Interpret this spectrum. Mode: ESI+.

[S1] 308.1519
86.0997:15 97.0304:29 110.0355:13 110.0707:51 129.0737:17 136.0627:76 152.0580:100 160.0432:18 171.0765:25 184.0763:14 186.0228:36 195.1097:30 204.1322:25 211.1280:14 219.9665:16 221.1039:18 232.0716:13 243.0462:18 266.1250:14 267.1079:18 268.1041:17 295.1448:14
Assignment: Tentatively Tebuconazole, CC(C)(C)C(O)(CCc1ccc(Cl)cc1)Cn1cncn1 (C16H22ClN3O, [M+H]+). Much of the strong signal is not assigned to this ion. Elutes at 1.3 min.

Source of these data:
Sample origin: Bifidobacterium breve
Mass spectrometer: maXis
Study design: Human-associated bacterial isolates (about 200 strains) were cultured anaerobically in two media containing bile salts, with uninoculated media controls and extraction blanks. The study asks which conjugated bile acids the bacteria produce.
Run details: medium: fecal culture medium with bile salts; strain: Bifidobacterium breve EX336960VC19; time: 72 h anaerobic incubation; extract: methanol; method: polar C18 reverse phase, positive ESI, maXis Q-ToF; material: bacterial culture
Study: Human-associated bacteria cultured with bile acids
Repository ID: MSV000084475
